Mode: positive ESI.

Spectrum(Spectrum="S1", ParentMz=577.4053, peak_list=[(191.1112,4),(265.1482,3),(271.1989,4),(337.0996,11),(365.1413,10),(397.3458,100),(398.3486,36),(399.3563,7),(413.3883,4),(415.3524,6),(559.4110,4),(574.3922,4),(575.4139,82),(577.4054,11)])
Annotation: Tentative composition C34H57O7+. This scan alone may not settle the call. Estimated probability 0.78. It comes off at 307 s.
Ranked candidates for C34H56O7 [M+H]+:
CC1CCC2(CC3CC4C5CCC6CC(OC7OC(CO)C(O)C(O)C7O)CCC6(C)C5CCC4(C)C3C2C)OC1 16%
CC(C)C(C)CCC(C)C1CCC2C3CC=C4CC(OC5OC(CO)C(O)C(O)C5O)CCC4(C)C3C(=O)CC12C 10%
none of these 74%
Annotated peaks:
577.4054 = precursor
415.3524 = C28H47O2+
399.3563 = C28H47O+
397.3458 = C28H45O+

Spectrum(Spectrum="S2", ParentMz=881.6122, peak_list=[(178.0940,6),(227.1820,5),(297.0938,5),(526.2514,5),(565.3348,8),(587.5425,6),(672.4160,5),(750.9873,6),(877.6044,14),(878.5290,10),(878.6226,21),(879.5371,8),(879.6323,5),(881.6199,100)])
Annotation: Tentative composition C44H90NaO15+. Another ion of the same compound would help confirm this. It comes off at 334 s.

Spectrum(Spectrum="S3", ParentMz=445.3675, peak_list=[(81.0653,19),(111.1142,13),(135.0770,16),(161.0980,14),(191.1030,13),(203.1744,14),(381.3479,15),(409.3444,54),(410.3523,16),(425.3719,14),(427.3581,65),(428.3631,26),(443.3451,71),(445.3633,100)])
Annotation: Tentative composition C29H49O3+. It comes off at 336 s.

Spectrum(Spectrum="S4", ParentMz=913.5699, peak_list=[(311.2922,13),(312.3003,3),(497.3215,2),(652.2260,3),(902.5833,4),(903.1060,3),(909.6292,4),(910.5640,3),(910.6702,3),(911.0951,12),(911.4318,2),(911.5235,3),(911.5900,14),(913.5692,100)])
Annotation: Tentative composition C40H85N2O20+. Another ion of the same compound would help confirm this. It comes off at 327 s.

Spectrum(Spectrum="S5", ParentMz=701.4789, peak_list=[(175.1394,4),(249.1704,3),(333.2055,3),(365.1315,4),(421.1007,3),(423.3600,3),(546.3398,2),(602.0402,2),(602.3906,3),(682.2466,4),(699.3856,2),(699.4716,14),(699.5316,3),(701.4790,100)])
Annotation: Tentative composition C36H70NaO11+. This scan alone may not settle the call. It comes off at 329 s.

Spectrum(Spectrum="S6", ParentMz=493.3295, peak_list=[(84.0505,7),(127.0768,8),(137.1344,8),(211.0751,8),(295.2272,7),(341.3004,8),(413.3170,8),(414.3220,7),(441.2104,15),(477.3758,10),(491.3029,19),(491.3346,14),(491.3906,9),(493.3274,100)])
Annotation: Tentative composition C30H46NaO4+. Another ion of the same compound would help confirm this. It comes off at 317 s.

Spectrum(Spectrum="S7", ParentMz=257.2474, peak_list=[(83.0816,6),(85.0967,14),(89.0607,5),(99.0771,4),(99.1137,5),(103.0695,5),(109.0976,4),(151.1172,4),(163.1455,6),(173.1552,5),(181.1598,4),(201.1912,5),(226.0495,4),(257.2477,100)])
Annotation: Tentative composition C16H33O2+. It comes off at 327 s.

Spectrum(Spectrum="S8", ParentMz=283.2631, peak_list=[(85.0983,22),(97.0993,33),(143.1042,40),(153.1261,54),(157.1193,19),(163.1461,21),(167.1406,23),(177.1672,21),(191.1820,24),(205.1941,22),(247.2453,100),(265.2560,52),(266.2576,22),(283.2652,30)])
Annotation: Ion formula C18H35O2+; adduct and structure open. This scan alone may not settle the call. It comes off at 330 s.

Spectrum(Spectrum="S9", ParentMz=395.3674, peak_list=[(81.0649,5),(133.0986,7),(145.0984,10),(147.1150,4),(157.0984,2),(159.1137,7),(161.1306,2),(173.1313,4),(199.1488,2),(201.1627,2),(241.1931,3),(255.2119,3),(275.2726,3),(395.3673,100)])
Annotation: Tentative composition C29H47+. It comes off at 313 s.

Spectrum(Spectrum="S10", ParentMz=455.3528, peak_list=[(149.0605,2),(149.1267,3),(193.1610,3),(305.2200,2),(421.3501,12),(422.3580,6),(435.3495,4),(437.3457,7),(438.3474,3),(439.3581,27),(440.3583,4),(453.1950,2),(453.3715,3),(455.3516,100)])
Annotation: Tentative composition C30H47O3+. It comes off at 317 s.

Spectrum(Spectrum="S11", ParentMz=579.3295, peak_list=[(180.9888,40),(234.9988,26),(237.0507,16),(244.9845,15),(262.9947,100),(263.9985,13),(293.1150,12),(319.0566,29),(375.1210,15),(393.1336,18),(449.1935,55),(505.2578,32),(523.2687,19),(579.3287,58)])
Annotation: Tentative composition C28H52O10P+. Estimated probability 0.67. It comes off at 318 s.
Annotated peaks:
579.3287 = precursor
523.2687 = C24H44O10P+
505.2578 = C24H42O9P+
449.1935 = C20H34O9P+
244.9845 = C8H6O7P+
237.0507 = C8H14O6P+
234.9988 = C7H8O7P+
180.9888 = C4H6O6P+

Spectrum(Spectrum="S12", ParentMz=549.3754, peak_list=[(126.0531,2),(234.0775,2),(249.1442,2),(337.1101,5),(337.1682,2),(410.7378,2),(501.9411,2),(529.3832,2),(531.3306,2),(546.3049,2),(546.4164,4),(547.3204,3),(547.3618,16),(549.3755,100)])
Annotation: Tentative composition C32H53O7+. This scan alone may not settle the call. It comes off at 315 s.

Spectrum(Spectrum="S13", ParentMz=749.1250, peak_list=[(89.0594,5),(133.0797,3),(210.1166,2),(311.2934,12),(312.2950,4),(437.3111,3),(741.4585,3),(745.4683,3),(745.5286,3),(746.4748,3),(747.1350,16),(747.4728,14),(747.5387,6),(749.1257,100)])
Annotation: By mass alone: 89.0594 C4H9O2+. No confident formula. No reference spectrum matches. It comes off at 322 s.

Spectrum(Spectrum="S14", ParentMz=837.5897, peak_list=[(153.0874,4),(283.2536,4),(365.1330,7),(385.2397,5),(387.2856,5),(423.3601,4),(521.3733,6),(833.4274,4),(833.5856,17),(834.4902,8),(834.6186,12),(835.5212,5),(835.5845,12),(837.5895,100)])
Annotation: Tentative composition C42H86NaO14+. Another ion of the same compound would help confirm this. It comes off at 335 s.

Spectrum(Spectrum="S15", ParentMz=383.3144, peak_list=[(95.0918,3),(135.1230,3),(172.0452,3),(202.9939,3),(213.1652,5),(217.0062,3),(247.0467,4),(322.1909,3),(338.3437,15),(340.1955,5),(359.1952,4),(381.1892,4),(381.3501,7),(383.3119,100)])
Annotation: Ion formula C21H44NaO4+; adduct and structure open. Another ion of the same compound would help confirm this. It comes off at 332 s.

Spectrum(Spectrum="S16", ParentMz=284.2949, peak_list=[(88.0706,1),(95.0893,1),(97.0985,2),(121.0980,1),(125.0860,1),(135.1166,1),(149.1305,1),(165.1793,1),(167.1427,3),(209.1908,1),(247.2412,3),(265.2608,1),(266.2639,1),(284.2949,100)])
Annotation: Tentative composition C18H38NO+. It comes off at 331 s.

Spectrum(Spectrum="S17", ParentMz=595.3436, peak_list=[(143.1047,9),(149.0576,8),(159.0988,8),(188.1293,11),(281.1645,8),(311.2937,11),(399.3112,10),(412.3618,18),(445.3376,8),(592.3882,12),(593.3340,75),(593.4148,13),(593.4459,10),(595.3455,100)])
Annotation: Tentative composition C30H52NaO10+. Another ion of the same compound would help confirm this. It comes off at 337 s.

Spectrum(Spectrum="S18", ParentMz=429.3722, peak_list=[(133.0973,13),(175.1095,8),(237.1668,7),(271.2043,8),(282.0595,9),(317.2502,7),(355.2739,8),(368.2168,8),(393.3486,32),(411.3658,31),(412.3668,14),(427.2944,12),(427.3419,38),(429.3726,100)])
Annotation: Tentative composition C29H49O2+. It comes off at 328 s.

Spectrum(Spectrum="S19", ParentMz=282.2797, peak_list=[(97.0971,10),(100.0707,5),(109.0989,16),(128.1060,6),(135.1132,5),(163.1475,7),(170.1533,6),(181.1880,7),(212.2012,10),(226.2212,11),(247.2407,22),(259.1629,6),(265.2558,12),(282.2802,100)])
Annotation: Likely the lipid FA 18:1 amide (C18H35NO, [M+H]+). It comes off at 314 s.

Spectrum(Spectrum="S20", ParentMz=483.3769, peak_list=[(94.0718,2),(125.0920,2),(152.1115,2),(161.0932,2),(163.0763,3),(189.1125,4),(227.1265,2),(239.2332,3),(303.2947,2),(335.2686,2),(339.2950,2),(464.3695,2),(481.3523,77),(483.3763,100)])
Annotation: Tentative composition C30H52NaO3+. This scan alone may not settle the call. It comes off at 331 s.

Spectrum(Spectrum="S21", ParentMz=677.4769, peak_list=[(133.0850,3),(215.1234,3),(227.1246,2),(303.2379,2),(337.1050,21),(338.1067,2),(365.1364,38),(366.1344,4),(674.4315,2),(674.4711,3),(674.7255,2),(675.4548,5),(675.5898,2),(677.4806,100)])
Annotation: Tentative composition C34H70NaO11+. Another ion of the same compound would help confirm this. It comes off at 316 s.

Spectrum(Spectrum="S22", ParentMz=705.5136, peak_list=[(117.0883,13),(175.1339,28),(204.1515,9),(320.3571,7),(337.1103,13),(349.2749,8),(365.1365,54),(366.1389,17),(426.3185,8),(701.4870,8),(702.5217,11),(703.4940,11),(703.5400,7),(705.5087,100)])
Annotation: Tentative composition C36H74NaO11+. Another ion of the same compound would help confirm this. It comes off at 337 s.

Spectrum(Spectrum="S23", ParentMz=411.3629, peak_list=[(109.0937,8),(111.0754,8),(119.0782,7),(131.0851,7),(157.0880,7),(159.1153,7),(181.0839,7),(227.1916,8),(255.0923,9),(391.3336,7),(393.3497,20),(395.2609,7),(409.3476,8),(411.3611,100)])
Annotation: Tentative composition C29H47O+. This scan alone may not settle the call. It comes off at 316 s.

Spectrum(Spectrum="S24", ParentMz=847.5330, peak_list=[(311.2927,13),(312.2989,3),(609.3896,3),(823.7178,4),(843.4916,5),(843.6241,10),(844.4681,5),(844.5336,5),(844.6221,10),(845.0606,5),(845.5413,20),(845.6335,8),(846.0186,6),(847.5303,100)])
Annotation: Tentative composition C45H81KN2O8P+. Another ion of the same compound would help confirm this. It comes off at 330 s.

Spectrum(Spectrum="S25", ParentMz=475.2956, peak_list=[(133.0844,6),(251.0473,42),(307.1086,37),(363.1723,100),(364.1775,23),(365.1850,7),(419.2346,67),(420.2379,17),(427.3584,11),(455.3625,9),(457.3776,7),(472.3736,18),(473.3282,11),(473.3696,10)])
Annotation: [M+H]+ of C28H43O4P; best candidate, uncertain: bis(2,4-ditert-butylphenyl) hydrogen phosphate, CC(C)(C)c1ccc(OP(=O)(O)Oc2ccc(C(C)(C)C)cc2C(C)(C)C)c(C(C)(C)C)c1. Estimated probability 0.55. It comes off at 332 s.
Ranked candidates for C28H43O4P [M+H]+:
bis(2,4-ditert-butylphenyl) hydrogen phosphate, CC(C)(C)c1ccc(OP(=O)(O)Oc2ccc(C(C)(C)C)cc2C(C)(C)C)c(C(C)(C)C)c1 55%
bis(3,5-ditert-butylphenyl) hydrogen phosphate, CC(C)(C)c1cc(OP(=O)(O)Oc2cc(C(C)(C)C)cc(C(C)(C)C)c2)cc(C(C)(C)C)c1 4%
none of these 41%
Annotated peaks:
419.2346 = C24H36O4P+
365.1850 = C20H30O4P+
363.1723 = C20H28O4P+
307.1086 = C16H20O4P+

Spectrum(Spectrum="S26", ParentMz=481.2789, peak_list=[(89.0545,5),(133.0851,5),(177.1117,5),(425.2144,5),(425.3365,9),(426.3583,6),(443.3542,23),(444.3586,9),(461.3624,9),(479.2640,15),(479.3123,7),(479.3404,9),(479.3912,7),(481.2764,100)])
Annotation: Losses from the precursor: C4H8 to 425.2144. No confident formula. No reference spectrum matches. It comes off at 319 s.

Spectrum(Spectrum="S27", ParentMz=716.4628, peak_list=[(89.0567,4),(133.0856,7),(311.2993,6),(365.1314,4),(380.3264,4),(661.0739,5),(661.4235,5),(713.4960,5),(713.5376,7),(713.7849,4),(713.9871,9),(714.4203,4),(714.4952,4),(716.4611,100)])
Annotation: Tentative composition C34H70NO12S+. This scan alone may not settle the call. It comes off at 325 s.

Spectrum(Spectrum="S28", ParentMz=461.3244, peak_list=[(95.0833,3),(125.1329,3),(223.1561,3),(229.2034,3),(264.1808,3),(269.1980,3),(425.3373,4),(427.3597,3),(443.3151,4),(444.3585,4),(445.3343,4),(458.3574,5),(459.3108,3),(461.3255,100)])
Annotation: Tentative composition C28H45O5+. This scan alone may not settle the call. It comes off at 316 s.

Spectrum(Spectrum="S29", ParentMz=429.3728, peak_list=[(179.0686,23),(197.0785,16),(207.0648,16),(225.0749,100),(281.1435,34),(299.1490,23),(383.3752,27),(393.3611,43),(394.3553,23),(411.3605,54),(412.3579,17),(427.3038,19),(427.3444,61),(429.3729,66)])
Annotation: Tentative composition C29H49O2+. This scan alone may not settle the call. Much of the strong signal is not assigned to this ion. It comes off at 308 s.

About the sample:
Organism: Homo sapiens
Mass spectrometer: maXis
Clinical group: healthy
Material: skin
Dataset: DrugMetabolism
Repository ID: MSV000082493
